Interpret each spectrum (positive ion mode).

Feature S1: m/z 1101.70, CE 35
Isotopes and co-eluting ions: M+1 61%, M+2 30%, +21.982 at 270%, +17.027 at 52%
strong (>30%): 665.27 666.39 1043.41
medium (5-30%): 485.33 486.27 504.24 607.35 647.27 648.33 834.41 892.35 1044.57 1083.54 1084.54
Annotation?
Tentatively Aureobasidin A, CCC(C)C1NC(=O)C2CCCN2C(=O)C(Cc2ccccc2)N(C)C(=O)C(Cc2ccccc2)NC(=O)C(C(C)C)N(C)C(=O)C(C(C)CC)OC(=O)C(C(C)(C)O)N(C)C(=O)C(CC(C)C)NC(=O)C(C(C)C)N(C)C1=O or a related isomer (C60H92N8O11, [M+H]+). Estimated probability 0.56. tR 776 s.
Candidates for C60H92N8O11 [M+H]+, with the chance of each: Aureobasidin A, CCC(C)C1NC(=O)C2CCCN2C(=O)C(Cc2ccccc2)N(C)C(=O)C(Cc2ccccc2)NC(=O)C(C(C)C)N(C)C(=O)C(C(C)CC)OC(=O)C(C(C)(C)O)N(C)C(=O)C(CC(C)C)NC(=O)C(C(C)C)N(C)C1=O 0.56; none of these 0.44

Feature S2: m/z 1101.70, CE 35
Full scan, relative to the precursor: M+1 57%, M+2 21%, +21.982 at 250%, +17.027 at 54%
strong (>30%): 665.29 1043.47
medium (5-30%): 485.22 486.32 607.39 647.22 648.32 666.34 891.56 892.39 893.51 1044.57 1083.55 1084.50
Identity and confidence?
Tentatively Aureobasidin A, CCC(C)C1NC(=O)C2CCCN2C(=O)C(Cc2ccccc2)N(C)C(=O)C(Cc2ccccc2)NC(=O)C(C(C)C)N(C)C(=O)C(C(C)CC)OC(=O)C(C(C)(C)O)N(C)C(=O)C(CC(C)C)NC(=O)C(C(C)C)N(C)C1=O or a related isomer (C60H92N8O11, [M+H]+). Estimated probability 0.52. tR 777 s.
Candidates for C60H92N8O11 [M+H]+, with the chance of each: Aureobasidin A, CCC(C)C1NC(=O)C2CCCN2C(=O)C(Cc2ccccc2)N(C)C(=O)C(Cc2ccccc2)NC(=O)C(C(C)C)N(C)C(=O)C(C(C)CC)OC(=O)C(C(C)(C)O)N(C)C(=O)C(CC(C)C)NC(=O)C(C(C)C)N(C)C1=O 0.32; none of these 0.68

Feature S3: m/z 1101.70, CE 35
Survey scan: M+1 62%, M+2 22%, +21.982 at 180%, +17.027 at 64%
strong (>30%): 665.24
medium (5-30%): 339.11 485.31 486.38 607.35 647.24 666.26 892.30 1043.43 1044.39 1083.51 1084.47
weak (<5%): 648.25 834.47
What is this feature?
Tentatively Aureobasidin A, CCC(C)C1NC(=O)C2CCCN2C(=O)C(Cc2ccccc2)N(C)C(=O)C(Cc2ccccc2)NC(=O)C(C(C)C)N(C)C(=O)C(C(C)CC)OC(=O)C(C(C)(C)O)N(C)C(=O)C(CC(C)C)NC(=O)C(C(C)C)N(C)C1=O or a related isomer (C60H92N8O11, [M+H]+). Estimated probability 0.56. tR 778 s.
Candidates for C60H92N8O11 [M+H]+, with the chance of each: Aureobasidin A, CCC(C)C1NC(=O)C2CCCN2C(=O)C(Cc2ccccc2)N(C)C(=O)C(Cc2ccccc2)NC(=O)C(C(C)C)N(C)C(=O)C(C(C)CC)OC(=O)C(C(C)(C)O)N(C)C(=O)C(CC(C)C)NC(=O)C(C(C)C)N(C)C1=O 0.56; none of these 0.44

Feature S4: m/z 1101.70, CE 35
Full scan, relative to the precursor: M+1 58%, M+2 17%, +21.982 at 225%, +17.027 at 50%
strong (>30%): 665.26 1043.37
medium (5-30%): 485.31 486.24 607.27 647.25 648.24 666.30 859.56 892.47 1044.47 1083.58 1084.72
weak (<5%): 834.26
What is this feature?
Tentatively Aureobasidin A, CCC(C)C1NC(=O)C2CCCN2C(=O)C(Cc2ccccc2)N(C)C(=O)C(Cc2ccccc2)NC(=O)C(C(C)C)N(C)C(=O)C(C(C)CC)OC(=O)C(C(C)(C)O)N(C)C(=O)C(CC(C)C)NC(=O)C(C(C)C)N(C)C1=O or a related isomer (C60H92N8O11, [M+H]+). Estimated probability 0.56. tR 780 s.
Candidates for C60H92N8O11 [M+H]+, with the chance of each: Aureobasidin A, CCC(C)C1NC(=O)C2CCCN2C(=O)C(Cc2ccccc2)N(C)C(=O)C(Cc2ccccc2)NC(=O)C(C(C)C)N(C)C(=O)C(C(C)CC)OC(=O)C(C(C)(C)O)N(C)C(=O)C(CC(C)C)NC(=O)C(C(C)C)N(C)C1=O 0.56; none of these 0.44

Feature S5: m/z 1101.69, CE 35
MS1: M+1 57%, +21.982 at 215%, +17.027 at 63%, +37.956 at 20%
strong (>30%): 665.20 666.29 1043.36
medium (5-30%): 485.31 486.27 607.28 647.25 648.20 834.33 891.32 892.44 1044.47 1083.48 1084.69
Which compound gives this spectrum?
Tentatively Aureobasidin A, CCC(C)C1NC(=O)C2CCCN2C(=O)C(Cc2ccccc2)N(C)C(=O)C(Cc2ccccc2)NC(=O)C(C(C)C)N(C)C(=O)C(C(C)CC)OC(=O)C(C(C)(C)O)N(C)C(=O)C(CC(C)C)NC(=O)C(C(C)C)N(C)C1=O or a related isomer (C60H92N8O11, [M+H]+). Estimated probability 0.56. tR 784 s.
Candidates for C60H92N8O11 [M+H]+, with the chance of each: Aureobasidin A, CCC(C)C1NC(=O)C2CCCN2C(=O)C(Cc2ccccc2)N(C)C(=O)C(Cc2ccccc2)NC(=O)C(C(C)C)N(C)C(=O)C(C(C)CC)OC(=O)C(C(C)(C)O)N(C)C(=O)C(CC(C)C)NC(=O)C(C(C)C)N(C)C1=O 0.56; none of these 0.44

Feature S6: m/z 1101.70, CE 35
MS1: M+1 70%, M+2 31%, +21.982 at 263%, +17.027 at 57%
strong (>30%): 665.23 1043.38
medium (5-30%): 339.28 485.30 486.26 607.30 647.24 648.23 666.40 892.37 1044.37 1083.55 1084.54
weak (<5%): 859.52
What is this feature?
Tentatively Aureobasidin A, CCC(C)C1NC(=O)C2CCCN2C(=O)C(Cc2ccccc2)N(C)C(=O)C(Cc2ccccc2)NC(=O)C(C(C)C)N(C)C(=O)C(C(C)CC)OC(=O)C(C(C)(C)O)N(C)C(=O)C(CC(C)C)NC(=O)C(C(C)C)N(C)C1=O or a related isomer (C60H92N8O11, [M+H]+). Estimated probability 0.56. tR 785 s.
Candidates for C60H92N8O11 [M+H]+, with the chance of each: Aureobasidin A, CCC(C)C1NC(=O)C2CCCN2C(=O)C(Cc2ccccc2)N(C)C(=O)C(Cc2ccccc2)NC(=O)C(C(C)C)N(C)C(=O)C(C(C)CC)OC(=O)C(C(C)(C)O)N(C)C(=O)C(CC(C)C)NC(=O)C(C(C)C)N(C)C1=O 0.56; none of these 0.44

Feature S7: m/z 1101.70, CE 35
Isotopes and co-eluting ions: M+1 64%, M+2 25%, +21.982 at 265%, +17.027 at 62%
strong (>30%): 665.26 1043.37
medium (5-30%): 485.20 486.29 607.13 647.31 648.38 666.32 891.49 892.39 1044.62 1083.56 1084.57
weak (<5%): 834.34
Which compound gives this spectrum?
Tentatively Aureobasidin A, CCC(C)C1NC(=O)C2CCCN2C(=O)C(Cc2ccccc2)N(C)C(=O)C(Cc2ccccc2)NC(=O)C(C(C)C)N(C)C(=O)C(C(C)CC)OC(=O)C(C(C)(C)O)N(C)C(=O)C(CC(C)C)NC(=O)C(C(C)C)N(C)C1=O or a related isomer (C60H92N8O11, [M+H]+). Estimated probability 0.56. tR 785 s.

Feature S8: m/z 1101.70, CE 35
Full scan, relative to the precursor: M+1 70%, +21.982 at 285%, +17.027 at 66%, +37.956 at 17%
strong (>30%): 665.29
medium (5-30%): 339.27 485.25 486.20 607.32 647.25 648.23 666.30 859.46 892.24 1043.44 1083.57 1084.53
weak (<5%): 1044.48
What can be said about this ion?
Tentatively Aureobasidin A, CCC(C)C1NC(=O)C2CCCN2C(=O)C(Cc2ccccc2)N(C)C(=O)C(Cc2ccccc2)NC(=O)C(C(C)C)N(C)C(=O)C(C(C)CC)OC(=O)C(C(C)(C)O)N(C)C(=O)C(CC(C)C)NC(=O)C(C(C)C)N(C)C1=O or a related isomer (C60H92N8O11, [M+H]+). Estimated probability 0.56. tR 786 s.

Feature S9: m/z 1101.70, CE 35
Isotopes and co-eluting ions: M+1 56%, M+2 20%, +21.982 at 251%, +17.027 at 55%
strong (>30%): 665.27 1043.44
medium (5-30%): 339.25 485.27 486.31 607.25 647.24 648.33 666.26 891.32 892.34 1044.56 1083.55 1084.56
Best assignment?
Tentatively Aureobasidin A, CCC(C)C1NC(=O)C2CCCN2C(=O)C(Cc2ccccc2)N(C)C(=O)C(Cc2ccccc2)NC(=O)C(C(C)C)N(C)C(=O)C(C(C)CC)OC(=O)C(C(C)(C)O)N(C)C(=O)C(CC(C)C)NC(=O)C(C(C)C)N(C)C1=O or a related isomer (C60H92N8O11, [M+H]+). Estimated probability 0.52. tR 787 s.
Candidates for C60H92N8O11 [M+H]+, with the chance of each: Aureobasidin A, CCC(C)C1NC(=O)C2CCCN2C(=O)C(Cc2ccccc2)N(C)C(=O)C(Cc2ccccc2)NC(=O)C(C(C)C)N(C)C(=O)C(C(C)CC)OC(=O)C(C(C)(C)O)N(C)C(=O)C(CC(C)C)NC(=O)C(C(C)C)N(C)C1=O 0.32; none of these 0.68

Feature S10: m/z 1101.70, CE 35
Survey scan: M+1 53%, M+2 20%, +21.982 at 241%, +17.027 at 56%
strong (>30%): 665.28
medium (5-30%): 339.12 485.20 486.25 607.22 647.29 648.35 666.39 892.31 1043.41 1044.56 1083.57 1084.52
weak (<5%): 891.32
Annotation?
Tentatively Aureobasidin A, CCC(C)C1NC(=O)C2CCCN2C(=O)C(Cc2ccccc2)N(C)C(=O)C(Cc2ccccc2)NC(=O)C(C(C)C)N(C)C(=O)C(C(C)CC)OC(=O)C(C(C)(C)O)N(C)C(=O)C(CC(C)C)NC(=O)C(C(C)C)N(C)C1=O or a related isomer (C60H92N8O11, [M+H]+). Estimated probability 0.56. tR 788 s.
Candidates for C60H92N8O11 [M+H]+, with the chance of each: Aureobasidin A, CCC(C)C1NC(=O)C2CCCN2C(=O)C(Cc2ccccc2)N(C)C(=O)C(Cc2ccccc2)NC(=O)C(C(C)C)N(C)C(=O)C(C(C)CC)OC(=O)C(C(C)(C)O)N(C)C(=O)C(CC(C)C)NC(=O)C(C(C)C)N(C)C1=O 0.56; none of these 0.44

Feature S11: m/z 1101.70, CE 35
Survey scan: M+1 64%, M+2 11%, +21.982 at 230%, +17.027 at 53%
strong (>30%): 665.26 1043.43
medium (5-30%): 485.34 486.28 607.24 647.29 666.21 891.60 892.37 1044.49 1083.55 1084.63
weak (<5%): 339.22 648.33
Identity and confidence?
Tentatively Aureobasidin A, CCC(C)C1NC(=O)C2CCCN2C(=O)C(Cc2ccccc2)N(C)C(=O)C(Cc2ccccc2)NC(=O)C(C(C)C)N(C)C(=O)C(C(C)CC)OC(=O)C(C(C)(C)O)N(C)C(=O)C(CC(C)C)NC(=O)C(C(C)C)N(C)C1=O or a related isomer (C60H92N8O11, [M+H]+). Estimated probability 0.56. tR 798 s.

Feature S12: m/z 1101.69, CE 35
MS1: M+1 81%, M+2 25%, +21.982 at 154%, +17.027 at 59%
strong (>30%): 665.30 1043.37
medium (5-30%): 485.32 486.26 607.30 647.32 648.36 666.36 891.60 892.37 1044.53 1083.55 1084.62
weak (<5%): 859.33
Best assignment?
Tentatively Aureobasidin A, CCC(C)C1NC(=O)C2CCCN2C(=O)C(Cc2ccccc2)N(C)C(=O)C(Cc2ccccc2)NC(=O)C(C(C)C)N(C)C(=O)C(C(C)CC)OC(=O)C(C(C)(C)O)N(C)C(=O)C(CC(C)C)NC(=O)C(C(C)C)N(C)C1=O or a related isomer (C60H92N8O11, [M+H]+). Estimated probability 0.56. tR 800 s.
Candidates for C60H92N8O11 [M+H]+, with the chance of each: Aureobasidin A, CCC(C)C1NC(=O)C2CCCN2C(=O)C(Cc2ccccc2)N(C)C(=O)C(Cc2ccccc2)NC(=O)C(C(C)C)N(C)C(=O)C(C(C)CC)OC(=O)C(C(C)(C)O)N(C)C(=O)C(CC(C)C)NC(=O)C(C(C)C)N(C)C1=O 0.56; none of these 0.44

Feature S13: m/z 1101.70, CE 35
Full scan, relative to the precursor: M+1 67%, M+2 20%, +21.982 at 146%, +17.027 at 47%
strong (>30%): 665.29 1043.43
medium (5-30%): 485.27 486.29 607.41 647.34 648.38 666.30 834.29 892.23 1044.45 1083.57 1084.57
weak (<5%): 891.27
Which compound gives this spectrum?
Tentatively Aureobasidin A, CCC(C)C1NC(=O)C2CCCN2C(=O)C(Cc2ccccc2)N(C)C(=O)C(Cc2ccccc2)NC(=O)C(C(C)C)N(C)C(=O)C(C(C)CC)OC(=O)C(C(C)(C)O)N(C)C(=O)C(CC(C)C)NC(=O)C(C(C)C)N(C)C1=O or a related isomer (C60H92N8O11, [M+H]+). Estimated probability 0.56. tR 805 s.
Candidates for C60H92N8O11 [M+H]+, with the chance of each: Aureobasidin A, CCC(C)C1NC(=O)C2CCCN2C(=O)C(Cc2ccccc2)N(C)C(=O)C(Cc2ccccc2)NC(=O)C(C(C)C)N(C)C(=O)C(C(C)CC)OC(=O)C(C(C)(C)O)N(C)C(=O)C(CC(C)C)NC(=O)C(C(C)C)N(C)C1=O 0.56; none of these 0.44

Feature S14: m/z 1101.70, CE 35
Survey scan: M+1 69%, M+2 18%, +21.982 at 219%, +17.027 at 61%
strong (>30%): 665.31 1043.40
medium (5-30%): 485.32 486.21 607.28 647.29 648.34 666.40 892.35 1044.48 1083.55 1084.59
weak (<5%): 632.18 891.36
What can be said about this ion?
Tentatively Aureobasidin A, CCC(C)C1NC(=O)C2CCCN2C(=O)C(Cc2ccccc2)N(C)C(=O)C(Cc2ccccc2)NC(=O)C(C(C)C)N(C)C(=O)C(C(C)CC)OC(=O)C(C(C)(C)O)N(C)C(=O)C(CC(C)C)NC(=O)C(C(C)C)N(C)C1=O or a related isomer (C60H92N8O11, [M+H]+). Estimated probability 0.56. tR 808 s.
Candidates for C60H92N8O11 [M+H]+, with the chance of each: Aureobasidin A, CCC(C)C1NC(=O)C2CCCN2C(=O)C(Cc2ccccc2)N(C)C(=O)C(Cc2ccccc2)NC(=O)C(C(C)C)N(C)C(=O)C(C(C)CC)OC(=O)C(C(C)(C)O)N(C)C(=O)C(CC(C)C)NC(=O)C(C(C)C)N(C)C1=O 0.56; none of these 0.44

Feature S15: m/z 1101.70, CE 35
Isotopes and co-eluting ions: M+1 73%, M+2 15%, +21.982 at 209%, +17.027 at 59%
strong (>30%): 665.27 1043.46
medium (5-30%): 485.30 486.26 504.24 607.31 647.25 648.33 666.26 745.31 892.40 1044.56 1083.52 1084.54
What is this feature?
Tentatively Aureobasidin A, CCC(C)C1NC(=O)C2CCCN2C(=O)C(Cc2ccccc2)N(C)C(=O)C(Cc2ccccc2)NC(=O)C(C(C)C)N(C)C(=O)C(C(C)CC)OC(=O)C(C(C)(C)O)N(C)C(=O)C(CC(C)C)NC(=O)C(C(C)C)N(C)C1=O or a related isomer (C60H92N8O11, [M+H]+). This scan alone may not settle the call. Estimated probability 0.52. tR 811 s.
Candidates for C60H92N8O11 [M+H]+, with the chance of each: Aureobasidin A, CCC(C)C1NC(=O)C2CCCN2C(=O)C(Cc2ccccc2)N(C)C(=O)C(Cc2ccccc2)NC(=O)C(C(C)C)N(C)C(=O)C(C(C)CC)OC(=O)C(C(C)(C)O)N(C)C(=O)C(CC(C)C)NC(=O)C(C(C)C)N(C)C1=O 0.52; CCC(C)C1OC(=O)C(C(C)(C)O)N(C)C(=O)C(CC(C)C)NC(=O)C(C(C)C)N(C)C(=O)C(CC(C)C)NC(=O)C2CCCN2C(=O)C(Cc2ccccc2)N(C)C(=O)C(Cc2ccccc2)NC(=O)C(C(C)C)N(C)C1=O 0.04; none of these 0.44

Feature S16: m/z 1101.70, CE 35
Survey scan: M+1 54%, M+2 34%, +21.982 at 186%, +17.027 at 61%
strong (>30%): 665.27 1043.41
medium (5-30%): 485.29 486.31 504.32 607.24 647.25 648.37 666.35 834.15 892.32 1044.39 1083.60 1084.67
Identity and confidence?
Tentatively Aureobasidin A, CCC(C)C1NC(=O)C2CCCN2C(=O)C(Cc2ccccc2)N(C)C(=O)C(Cc2ccccc2)NC(=O)C(C(C)C)N(C)C(=O)C(C(C)CC)OC(=O)C(C(C)(C)O)N(C)C(=O)C(CC(C)C)NC(=O)C(C(C)C)N(C)C1=O or a related isomer (C60H92N8O11, [M+H]+). This scan alone may not settle the call. Estimated probability 0.52. tR 812 s.
Candidates for C60H92N8O11 [M+H]+, with the chance of each: Aureobasidin A, CCC(C)C1NC(=O)C2CCCN2C(=O)C(Cc2ccccc2)N(C)C(=O)C(Cc2ccccc2)NC(=O)C(C(C)C)N(C)C(=O)C(C(C)CC)OC(=O)C(C(C)(C)O)N(C)C(=O)C(CC(C)C)NC(=O)C(C(C)C)N(C)C1=O 0.52; CCC(C)C1OC(=O)C(C(C)(C)O)N(C)C(=O)C(CC(C)C)NC(=O)C(C(C)C)N(C)C(=O)C(CC(C)C)NC(=O)C2CCCN2C(=O)C(Cc2ccccc2)N(C)C(=O)C(Cc2ccccc2)NC(=O)C(C(C)C)N(C)C1=O 0.04; none of these 0.44

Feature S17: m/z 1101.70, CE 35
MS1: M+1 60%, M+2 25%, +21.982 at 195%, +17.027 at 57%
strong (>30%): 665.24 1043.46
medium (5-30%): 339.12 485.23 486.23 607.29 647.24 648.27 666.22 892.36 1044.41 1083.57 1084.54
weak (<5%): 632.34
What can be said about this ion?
Tentatively Aureobasidin A, CCC(C)C1NC(=O)C2CCCN2C(=O)C(Cc2ccccc2)N(C)C(=O)C(Cc2ccccc2)NC(=O)C(C(C)C)N(C)C(=O)C(C(C)CC)OC(=O)C(C(C)(C)O)N(C)C(=O)C(CC(C)C)NC(=O)C(C(C)C)N(C)C1=O or a related isomer (C60H92N8O11, [M+H]+). This scan alone may not settle the call. Estimated probability 0.52. tR 812 s.
Candidates for C60H92N8O11 [M+H]+, with the chance of each: Aureobasidin A, CCC(C)C1NC(=O)C2CCCN2C(=O)C(Cc2ccccc2)N(C)C(=O)C(Cc2ccccc2)NC(=O)C(C(C)C)N(C)C(=O)C(C(C)CC)OC(=O)C(C(C)(C)O)N(C)C(=O)C(CC(C)C)NC(=O)C(C(C)C)N(C)C1=O 0.52; CCC(C)C1OC(=O)C(C(C)(C)O)N(C)C(=O)C(CC(C)C)NC(=O)C(C(C)C)N(C)C(=O)C(CC(C)C)NC(=O)C2CCCN2C(=O)C(Cc2ccccc2)N(C)C(=O)C(Cc2ccccc2)NC(=O)C(C(C)C)N(C)C1=O 0.04; none of these 0.44

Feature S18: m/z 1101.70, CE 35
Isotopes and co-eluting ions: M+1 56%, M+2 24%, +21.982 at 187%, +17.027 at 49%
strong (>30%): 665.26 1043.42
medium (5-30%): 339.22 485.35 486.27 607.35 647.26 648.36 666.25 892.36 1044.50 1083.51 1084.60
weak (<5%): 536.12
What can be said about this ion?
Tentatively Aureobasidin A, CCC(C)C1NC(=O)C2CCCN2C(=O)C(Cc2ccccc2)N(C)C(=O)C(Cc2ccccc2)NC(=O)C(C(C)C)N(C)C(=O)C(C(C)CC)OC(=O)C(C(C)(C)O)N(C)C(=O)C(CC(C)C)NC(=O)C(C(C)C)N(C)C1=O or a related isomer (C60H92N8O11, [M+H]+). Estimated probability 0.56. tR 813 s.
Candidates for C60H92N8O11 [M+H]+, with the chance of each: Aureobasidin A, CCC(C)C1NC(=O)C2CCCN2C(=O)C(Cc2ccccc2)N(C)C(=O)C(Cc2ccccc2)NC(=O)C(C(C)C)N(C)C(=O)C(C(C)CC)OC(=O)C(C(C)(C)O)N(C)C(=O)C(CC(C)C)NC(=O)C(C(C)C)N(C)C1=O 0.56; none of these 0.44

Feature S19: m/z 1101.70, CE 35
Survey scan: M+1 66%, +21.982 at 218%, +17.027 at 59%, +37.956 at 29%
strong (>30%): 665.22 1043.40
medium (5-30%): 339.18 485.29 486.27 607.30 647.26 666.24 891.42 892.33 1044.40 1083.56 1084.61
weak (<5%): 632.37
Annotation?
Tentatively Aureobasidin A, CCC(C)C1NC(=O)C2CCCN2C(=O)C(Cc2ccccc2)N(C)C(=O)C(Cc2ccccc2)NC(=O)C(C(C)C)N(C)C(=O)C(C(C)CC)OC(=O)C(C(C)(C)O)N(C)C(=O)C(CC(C)C)NC(=O)C(C(C)C)N(C)C1=O or a related isomer (C60H92N8O11, [M+H]+). Estimated probability 0.52. tR 814 s.
Candidates for C60H92N8O11 [M+H]+, with the chance of each: Aureobasidin A, CCC(C)C1NC(=O)C2CCCN2C(=O)C(Cc2ccccc2)N(C)C(=O)C(Cc2ccccc2)NC(=O)C(C(C)C)N(C)C(=O)C(C(C)CC)OC(=O)C(C(C)(C)O)N(C)C(=O)C(CC(C)C)NC(=O)C(C(C)C)N(C)C1=O 0.32; CCC(C)C1OC(=O)C(C(C)(C)O)N(C)C(=O)C(CC(C)C)NC(=O)C(C(C)C)N(C)C(=O)C(CC(C)C)NC(=O)C2CCCN2C(=O)C(Cc2ccccc2)N(C)C(=O)C(Cc2ccccc2)NC(=O)C(C(C)C)N(C)C1=O 0.04; none of these 0.64

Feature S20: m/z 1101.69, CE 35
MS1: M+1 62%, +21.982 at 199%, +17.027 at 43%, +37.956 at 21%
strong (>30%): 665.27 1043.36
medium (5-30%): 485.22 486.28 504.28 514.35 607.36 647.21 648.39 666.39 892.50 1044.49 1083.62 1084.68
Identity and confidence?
Tentatively Aureobasidin A, CCC(C)C1NC(=O)C2CCCN2C(=O)C(Cc2ccccc2)N(C)C(=O)C(Cc2ccccc2)NC(=O)C(C(C)C)N(C)C(=O)C(C(C)CC)OC(=O)C(C(C)(C)O)N(C)C(=O)C(CC(C)C)NC(=O)C(C(C)C)N(C)C1=O or a related isomer (C60H92N8O11, [M+H]+). This scan alone may not settle the call. Estimated probability 0.52. tR 815 s.
Candidates for C60H92N8O11 [M+H]+, with the chance of each: Aureobasidin A, CCC(C)C1NC(=O)C2CCCN2C(=O)C(Cc2ccccc2)N(C)C(=O)C(Cc2ccccc2)NC(=O)C(C(C)C)N(C)C(=O)C(C(C)CC)OC(=O)C(C(C)(C)O)N(C)C(=O)C(CC(C)C)NC(=O)C(C(C)C)N(C)C1=O 0.52; CCC(C)C1OC(=O)C(C(C)(C)O)N(C)C(=O)C(CC(C)C)NC(=O)C(C(C)C)N(C)C(=O)C(CC(C)C)NC(=O)C2CCCN2C(=O)C(Cc2ccccc2)N(C)C(=O)C(Cc2ccccc2)NC(=O)C(C(C)C)N(C)C1=O 0.04; none of these 0.44

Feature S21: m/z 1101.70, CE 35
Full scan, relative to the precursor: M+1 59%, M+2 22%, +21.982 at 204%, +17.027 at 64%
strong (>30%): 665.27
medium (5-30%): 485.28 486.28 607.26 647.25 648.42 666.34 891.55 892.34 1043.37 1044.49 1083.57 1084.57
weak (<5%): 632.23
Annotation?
Tentatively Aureobasidin A, CCC(C)C1NC(=O)C2CCCN2C(=O)C(Cc2ccccc2)N(C)C(=O)C(Cc2ccccc2)NC(=O)C(C(C)C)N(C)C(=O)C(C(C)CC)OC(=O)C(C(C)(C)O)N(C)C(=O)C(CC(C)C)NC(=O)C(C(C)C)N(C)C1=O or a related isomer (C60H92N8O11, [M+H]+). This scan alone may not settle the call. Estimated probability 0.52. tR 817 s.
Candidates for C60H92N8O11 [M+H]+, with the chance of each: Aureobasidin A, CCC(C)C1NC(=O)C2CCCN2C(=O)C(Cc2ccccc2)N(C)C(=O)C(Cc2ccccc2)NC(=O)C(C(C)C)N(C)C(=O)C(C(C)CC)OC(=O)C(C(C)(C)O)N(C)C(=O)C(CC(C)C)NC(=O)C(C(C)C)N(C)C1=O 0.52; CCC(C)C1OC(=O)C(C(C)(C)O)N(C)C(=O)C(CC(C)C)NC(=O)C(C(C)C)N(C)C(=O)C(CC(C)C)NC(=O)C2CCCN2C(=O)C(Cc2ccccc2)N(C)C(=O)C(Cc2ccccc2)NC(=O)C(C(C)C)N(C)C1=O 0.04; none of these 0.44

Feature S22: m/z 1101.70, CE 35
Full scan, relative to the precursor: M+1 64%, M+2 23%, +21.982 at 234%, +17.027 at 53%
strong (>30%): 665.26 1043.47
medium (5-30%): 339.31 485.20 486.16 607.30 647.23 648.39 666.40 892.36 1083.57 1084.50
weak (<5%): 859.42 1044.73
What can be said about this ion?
Tentatively Aureobasidin A, CCC(C)C1NC(=O)C2CCCN2C(=O)C(Cc2ccccc2)N(C)C(=O)C(Cc2ccccc2)NC(=O)C(C(C)C)N(C)C(=O)C(C(C)CC)OC(=O)C(C(C)(C)O)N(C)C(=O)C(CC(C)C)NC(=O)C(C(C)C)N(C)C1=O or a related isomer (C60H92N8O11, [M+H]+). This scan alone may not settle the call. Estimated probability 0.52. tR 818 s.
Candidates for C60H92N8O11 [M+H]+, with the chance of each: Aureobasidin A, CCC(C)C1NC(=O)C2CCCN2C(=O)C(Cc2ccccc2)N(C)C(=O)C(Cc2ccccc2)NC(=O)C(C(C)C)N(C)C(=O)C(C(C)CC)OC(=O)C(C(C)(C)O)N(C)C(=O)C(CC(C)C)NC(=O)C(C(C)C)N(C)C1=O 0.52; CCC(C)C1OC(=O)C(C(C)(C)O)N(C)C(=O)C(CC(C)C)NC(=O)C(C(C)C)N(C)C(=O)C(CC(C)C)NC(=O)C2CCCN2C(=O)C(Cc2ccccc2)N(C)C(=O)C(Cc2ccccc2)NC(=O)C(C(C)C)N(C)C1=O 0.04; none of these 0.44

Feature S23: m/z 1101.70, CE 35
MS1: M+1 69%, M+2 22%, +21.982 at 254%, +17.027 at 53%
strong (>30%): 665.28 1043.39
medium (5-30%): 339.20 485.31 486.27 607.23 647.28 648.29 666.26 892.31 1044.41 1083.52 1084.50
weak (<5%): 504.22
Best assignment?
Tentatively Aureobasidin A, CCC(C)C1NC(=O)C2CCCN2C(=O)C(Cc2ccccc2)N(C)C(=O)C(Cc2ccccc2)NC(=O)C(C(C)C)N(C)C(=O)C(C(C)CC)OC(=O)C(C(C)(C)O)N(C)C(=O)C(CC(C)C)NC(=O)C(C(C)C)N(C)C1=O or a related isomer (C60H92N8O11, [M+H]+). This scan alone may not settle the call. Estimated probability 0.52. tR 820 s.
Candidates for C60H92N8O11 [M+H]+, with the chance of each: Aureobasidin A, CCC(C)C1NC(=O)C2CCCN2C(=O)C(Cc2ccccc2)N(C)C(=O)C(Cc2ccccc2)NC(=O)C(C(C)C)N(C)C(=O)C(C(C)CC)OC(=O)C(C(C)(C)O)N(C)C(=O)C(CC(C)C)NC(=O)C(C(C)C)N(C)C1=O 0.52; CCC(C)C1OC(=O)C(C(C)(C)O)N(C)C(=O)C(CC(C)C)NC(=O)C(C(C)C)N(C)C(=O)C(CC(C)C)NC(=O)C2CCCN2C(=O)C(Cc2ccccc2)N(C)C(=O)C(Cc2ccccc2)NC(=O)C(C(C)C)N(C)C1=O 0.04; none of these 0.44

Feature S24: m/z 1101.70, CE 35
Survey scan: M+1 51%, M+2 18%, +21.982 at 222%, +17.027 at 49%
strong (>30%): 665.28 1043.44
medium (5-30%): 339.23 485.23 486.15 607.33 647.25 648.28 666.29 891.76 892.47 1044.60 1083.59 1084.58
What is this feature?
Tentatively Aureobasidin A, CCC(C)C1NC(=O)C2CCCN2C(=O)C(Cc2ccccc2)N(C)C(=O)C(Cc2ccccc2)NC(=O)C(C(C)C)N(C)C(=O)C(C(C)CC)OC(=O)C(C(C)(C)O)N(C)C(=O)C(CC(C)C)NC(=O)C(C(C)C)N(C)C1=O or a related isomer (C60H92N8O11, [M+H]+). Estimated probability 0.56. tR 821 s.
Candidates for C60H92N8O11 [M+H]+, with the chance of each: Aureobasidin A, CCC(C)C1NC(=O)C2CCCN2C(=O)C(Cc2ccccc2)N(C)C(=O)C(Cc2ccccc2)NC(=O)C(C(C)C)N(C)C(=O)C(C(C)CC)OC(=O)C(C(C)(C)O)N(C)C(=O)C(CC(C)C)NC(=O)C(C(C)C)N(C)C1=O 0.56; none of these 0.44

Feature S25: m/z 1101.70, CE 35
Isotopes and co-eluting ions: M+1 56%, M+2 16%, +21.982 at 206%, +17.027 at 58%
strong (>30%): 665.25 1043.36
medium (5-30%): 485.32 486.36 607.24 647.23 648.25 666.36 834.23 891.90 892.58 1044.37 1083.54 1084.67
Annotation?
Tentatively Aureobasidin A, CCC(C)C1NC(=O)C2CCCN2C(=O)C(Cc2ccccc2)N(C)C(=O)C(Cc2ccccc2)NC(=O)C(C(C)C)N(C)C(=O)C(C(C)CC)OC(=O)C(C(C)(C)O)N(C)C(=O)C(CC(C)C)NC(=O)C(C(C)C)N(C)C1=O or a related isomer (C60H92N8O11, [M+H]+). Estimated probability 0.56. tR 822 s.
Candidates for C60H92N8O11 [M+H]+, with the chance of each: Aureobasidin A, CCC(C)C1NC(=O)C2CCCN2C(=O)C(Cc2ccccc2)N(C)C(=O)C(Cc2ccccc2)NC(=O)C(C(C)C)N(C)C(=O)C(C(C)CC)OC(=O)C(C(C)(C)O)N(C)C(=O)C(CC(C)C)NC(=O)C(C(C)C)N(C)C1=O 0.56; CCC(C)C1OC(=O)C(C(C)(C)O)N(C)C(=O)C(CC(C)C)NC(=O)C(C(C)C)N(C)C(=O)C(CC(C)C)NC(=O)C2CCCN2C(=O)C(Cc2ccccc2)N(C)C(=O)C(Cc2ccccc2)NC(=O)C(C(C)C)N(C)C1=O 0.05; none of these 0.39

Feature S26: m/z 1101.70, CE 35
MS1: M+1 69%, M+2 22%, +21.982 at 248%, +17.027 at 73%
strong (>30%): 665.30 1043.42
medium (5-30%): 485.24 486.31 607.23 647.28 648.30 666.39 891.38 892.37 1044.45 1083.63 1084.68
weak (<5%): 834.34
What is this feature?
Tentatively Aureobasidin A, CCC(C)C1NC(=O)C2CCCN2C(=O)C(Cc2ccccc2)N(C)C(=O)C(Cc2ccccc2)NC(=O)C(C(C)C)N(C)C(=O)C(C(C)CC)OC(=O)C(C(C)(C)O)N(C)C(=O)C(CC(C)C)NC(=O)C(C(C)C)N(C)C1=O or a related isomer (C60H92N8O11, [M+H]+). This scan alone may not settle the call. Estimated probability 0.52. tR 823 s.
Candidates for C60H92N8O11 [M+H]+, with the chance of each: Aureobasidin A, CCC(C)C1NC(=O)C2CCCN2C(=O)C(Cc2ccccc2)N(C)C(=O)C(Cc2ccccc2)NC(=O)C(C(C)C)N(C)C(=O)C(C(C)CC)OC(=O)C(C(C)(C)O)N(C)C(=O)C(CC(C)C)NC(=O)C(C(C)C)N(C)C1=O 0.52; CCC(C)C1OC(=O)C(C(C)(C)O)N(C)C(=O)C(CC(C)C)NC(=O)C(C(C)C)N(C)C(=O)C(CC(C)C)NC(=O)C2CCCN2C(=O)C(Cc2ccccc2)N(C)C(=O)C(Cc2ccccc2)NC(=O)C(C(C)C)N(C)C1=O 0.04; none of these 0.44

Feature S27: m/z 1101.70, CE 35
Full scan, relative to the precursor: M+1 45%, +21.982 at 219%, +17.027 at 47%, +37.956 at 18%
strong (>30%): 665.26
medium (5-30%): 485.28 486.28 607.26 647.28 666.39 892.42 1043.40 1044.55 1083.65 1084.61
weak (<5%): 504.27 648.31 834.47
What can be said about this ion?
Tentatively Aureobasidin A, CCC(C)C1NC(=O)C2CCCN2C(=O)C(Cc2ccccc2)N(C)C(=O)C(Cc2ccccc2)NC(=O)C(C(C)C)N(C)C(=O)C(C(C)CC)OC(=O)C(C(C)(C)O)N(C)C(=O)C(CC(C)C)NC(=O)C(C(C)C)N(C)C1=O or a related isomer (C60H92N8O11, [M+H]+). Estimated probability 0.56. tR 824 s.
Candidates for C60H92N8O11 [M+H]+, with the chance of each: Aureobasidin A, CCC(C)C1NC(=O)C2CCCN2C(=O)C(Cc2ccccc2)N(C)C(=O)C(Cc2ccccc2)NC(=O)C(C(C)C)N(C)C(=O)C(C(C)CC)OC(=O)C(C(C)(C)O)N(C)C(=O)C(CC(C)C)NC(=O)C(C(C)C)N(C)C1=O 0.56; none of these 0.44

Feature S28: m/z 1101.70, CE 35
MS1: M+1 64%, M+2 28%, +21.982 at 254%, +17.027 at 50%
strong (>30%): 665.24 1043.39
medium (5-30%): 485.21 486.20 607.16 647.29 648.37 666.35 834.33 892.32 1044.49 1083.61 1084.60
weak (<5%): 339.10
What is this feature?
Tentatively Aureobasidin A, CCC(C)C1NC(=O)C2CCCN2C(=O)C(Cc2ccccc2)N(C)C(=O)C(Cc2ccccc2)NC(=O)C(C(C)C)N(C)C(=O)C(C(C)CC)OC(=O)C(C(C)(C)O)N(C)C(=O)C(CC(C)C)NC(=O)C(C(C)C)N(C)C1=O or a related isomer (C60H92N8O11, [M+H]+). Estimated probability 0.52. tR 824 s.
Candidates for C60H92N8O11 [M+H]+, with the chance of each: Aureobasidin A, CCC(C)C1NC(=O)C2CCCN2C(=O)C(Cc2ccccc2)N(C)C(=O)C(Cc2ccccc2)NC(=O)C(C(C)C)N(C)C(=O)C(C(C)CC)OC(=O)C(C(C)(C)O)N(C)C(=O)C(CC(C)C)NC(=O)C(C(C)C)N(C)C1=O 0.32; none of these 0.68

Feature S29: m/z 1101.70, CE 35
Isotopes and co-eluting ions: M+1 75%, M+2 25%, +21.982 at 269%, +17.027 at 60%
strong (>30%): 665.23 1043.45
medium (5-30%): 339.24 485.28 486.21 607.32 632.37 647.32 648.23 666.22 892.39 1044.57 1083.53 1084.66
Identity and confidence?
Tentatively Aureobasidin A, CCC(C)C1NC(=O)C2CCCN2C(=O)C(Cc2ccccc2)N(C)C(=O)C(Cc2ccccc2)NC(=O)C(C(C)C)N(C)C(=O)C(C(C)CC)OC(=O)C(C(C)(C)O)N(C)C(=O)C(CC(C)C)NC(=O)C(C(C)C)N(C)C1=O or a related isomer (C60H92N8O11, [M+H]+). This scan alone may not settle the call. Estimated probability 0.52. tR 825 s.
Candidates for C60H92N8O11 [M+H]+, with the chance of each: Aureobasidin A, CCC(C)C1NC(=O)C2CCCN2C(=O)C(Cc2ccccc2)N(C)C(=O)C(Cc2ccccc2)NC(=O)C(C(C)C)N(C)C(=O)C(C(C)CC)OC(=O)C(C(C)(C)O)N(C)C(=O)C(CC(C)C)NC(=O)C(C(C)C)N(C)C1=O 0.52; CCC(C)C1OC(=O)C(C(C)(C)O)N(C)C(=O)C(CC(C)C)NC(=O)C(C(C)C)N(C)C(=O)C(CC(C)C)NC(=O)C2CCCN2C(=O)C(Cc2ccccc2)N(C)C(=O)C(Cc2ccccc2)NC(=O)C(C(C)C)N(C)C1=O 0.04; none of these 0.44

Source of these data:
Listed for the study as a whole: Arabidopsis thaliana, blank sample
MS platform: LTQ-FT (Thermo Fisher Scientific)
This injection: ecotype: Col-0; organism: Arabidopsis thaliana; tissue: leaf
Study: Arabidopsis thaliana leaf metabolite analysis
